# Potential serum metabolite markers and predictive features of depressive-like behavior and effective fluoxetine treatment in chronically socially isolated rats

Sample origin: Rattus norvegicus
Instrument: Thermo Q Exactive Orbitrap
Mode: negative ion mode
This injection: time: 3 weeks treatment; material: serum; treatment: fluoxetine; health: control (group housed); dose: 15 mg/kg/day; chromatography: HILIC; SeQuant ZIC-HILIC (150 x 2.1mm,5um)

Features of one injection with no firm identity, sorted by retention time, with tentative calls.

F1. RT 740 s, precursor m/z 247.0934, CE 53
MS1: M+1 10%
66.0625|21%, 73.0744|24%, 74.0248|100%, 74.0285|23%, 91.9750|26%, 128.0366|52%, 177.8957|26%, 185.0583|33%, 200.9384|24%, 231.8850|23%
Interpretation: Tentative composition C9H15N2O6-. Estimated probability 0.65.
Structure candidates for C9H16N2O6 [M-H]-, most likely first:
  43% gamma-glutamylthreonine, CC(O)C(NC(=O)CCC(N)C(=O)O)C(=O)O
  6% Glu-Thr, CC(O)C(NC(=O)C(N)CCC(=O)O)C(=O)O
  51% something else
Annotated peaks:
  m/z 185.0583 C7H9N2O4- loss of C2H6O2
  m/z 128.0366 C5H6NO3-
  m/z 74.0248 C2H4NO2-

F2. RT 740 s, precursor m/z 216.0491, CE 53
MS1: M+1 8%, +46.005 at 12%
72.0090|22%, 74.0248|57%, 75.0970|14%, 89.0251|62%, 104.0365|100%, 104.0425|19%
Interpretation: No confident formula. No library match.

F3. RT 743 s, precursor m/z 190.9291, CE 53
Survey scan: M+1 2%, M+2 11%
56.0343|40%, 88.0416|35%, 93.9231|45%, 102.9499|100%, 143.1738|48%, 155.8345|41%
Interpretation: Likely inorganic or metal-containing ion. This scan alone may not settle the call. Estimated probability 0.78.

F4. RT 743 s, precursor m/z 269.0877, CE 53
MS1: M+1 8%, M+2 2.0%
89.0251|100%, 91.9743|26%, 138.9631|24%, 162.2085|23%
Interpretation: Tentative composition C9H17O9-. This scan alone may not settle the call. Estimated probability 0.80.
Annotated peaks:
  m/z 89.0251 C3H5O3-

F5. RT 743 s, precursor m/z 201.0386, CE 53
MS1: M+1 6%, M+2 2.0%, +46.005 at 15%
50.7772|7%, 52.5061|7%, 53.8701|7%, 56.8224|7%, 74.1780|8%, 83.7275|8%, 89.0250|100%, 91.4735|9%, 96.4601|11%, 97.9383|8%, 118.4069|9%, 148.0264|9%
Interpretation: Tentative composition C7H6N4NaO2-. Another ion of the same compound would help confirm this. Estimated probability 0.67.

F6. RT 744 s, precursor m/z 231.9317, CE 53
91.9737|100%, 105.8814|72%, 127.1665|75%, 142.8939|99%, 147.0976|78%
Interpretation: Likely inorganic or metal-containing ion. Estimated probability 0.65.

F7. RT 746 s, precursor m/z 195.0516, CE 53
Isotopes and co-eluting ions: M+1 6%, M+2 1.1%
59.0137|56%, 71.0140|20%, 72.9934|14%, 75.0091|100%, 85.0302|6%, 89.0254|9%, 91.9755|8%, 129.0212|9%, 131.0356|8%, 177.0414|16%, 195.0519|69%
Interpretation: Tentatively Gluconic acid, O=C(O)C(O)C(O)C(O)C(O)CO or a related isomer (C6H12O7, [M-H]-). Estimated probability 0.69.
Structure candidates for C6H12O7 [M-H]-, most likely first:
  48% Gluconic acid, O=C(O)C(O)C(O)C(O)C(O)CO
  6% 6-(hydroxymethyl)oxane-2,2,3,4,5-pentol, OCC1OC(O)(O)C(O)C(O)C1O
  5% 2-[(1R)-1,2-dihydroxyethoxy]-3,4-dihydroxybutanoic acid, O=C(O)C(OC(O)CO)C(O)CO
  4% 2-hydroperoxy-6-(hydroxymethyl)oxane-3,4,5-triol, OCC1OC(OO)C(O)C(O)C1O
  37% something else
Annotated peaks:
  m/z 195.0519 C6H11O7- precursor
  m/z 177.0414 C6H9O6- loss of H2O
  m/z 131.0356 C5H7O4- loss of CH2O2 + H2O
  m/z 89.0254 C3H5O3-
  m/z 85.0302 C4H5O2-
  m/z 75.0091 C2H3O3-
  m/z 72.9934 C2HO3-
  m/z 71.0140 C3H3O2-
  m/z 59.0137 C2H3O2-

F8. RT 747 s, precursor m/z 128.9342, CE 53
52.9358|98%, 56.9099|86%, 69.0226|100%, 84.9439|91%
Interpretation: Likely inorganic or metal-containing ion. Estimated probability 0.65. The spectrum may be mixed.

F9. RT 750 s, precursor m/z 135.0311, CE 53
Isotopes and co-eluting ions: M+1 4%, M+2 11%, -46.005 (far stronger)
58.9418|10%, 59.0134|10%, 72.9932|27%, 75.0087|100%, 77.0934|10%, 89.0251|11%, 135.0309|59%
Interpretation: Losses from the precursor: CH2O2 to 89.0251. No confident formula. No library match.

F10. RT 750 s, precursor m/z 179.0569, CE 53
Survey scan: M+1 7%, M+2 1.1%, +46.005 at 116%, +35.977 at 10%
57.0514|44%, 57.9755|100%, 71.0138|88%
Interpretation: Tentative composition C7H7N4O2-.

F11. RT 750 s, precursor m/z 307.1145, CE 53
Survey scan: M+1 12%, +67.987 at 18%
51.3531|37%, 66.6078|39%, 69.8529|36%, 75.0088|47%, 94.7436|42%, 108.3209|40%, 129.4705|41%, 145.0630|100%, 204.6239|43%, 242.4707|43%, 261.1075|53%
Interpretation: Tentative composition C11H19N2O8-. Some main peaks are unassigned, so the spectrum may be mixed.

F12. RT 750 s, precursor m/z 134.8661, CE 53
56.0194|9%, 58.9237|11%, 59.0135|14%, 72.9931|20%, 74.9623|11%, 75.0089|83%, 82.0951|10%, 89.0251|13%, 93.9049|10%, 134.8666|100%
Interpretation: No confident formula. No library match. The spectrum may be mixed.

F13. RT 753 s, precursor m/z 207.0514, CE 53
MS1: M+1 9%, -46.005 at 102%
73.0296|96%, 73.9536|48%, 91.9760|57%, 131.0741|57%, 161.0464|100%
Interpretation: Tentative composition C7H11O7-. This scan alone may not settle the call. Estimated probability 0.69.
Annotated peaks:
  m/z 161.0464 C6H9O5- loss of CH2O2
  m/z 73.0296 C3H5O2-

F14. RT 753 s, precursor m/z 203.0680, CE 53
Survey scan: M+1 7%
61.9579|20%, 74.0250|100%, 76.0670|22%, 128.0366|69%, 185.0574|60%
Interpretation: Tentative composition C7H11N2O5-. Estimated probability 0.88.
Annotated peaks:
  m/z 185.0574 C7H9N2O4- loss of H2O
  m/z 128.0366 C5H6NO3- loss of C2H5NO2
  m/z 74.0250 C2H4NO2-

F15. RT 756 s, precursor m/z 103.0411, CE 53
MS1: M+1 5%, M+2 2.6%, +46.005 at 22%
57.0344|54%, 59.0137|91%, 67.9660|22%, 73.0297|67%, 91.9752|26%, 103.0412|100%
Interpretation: No confident formula. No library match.
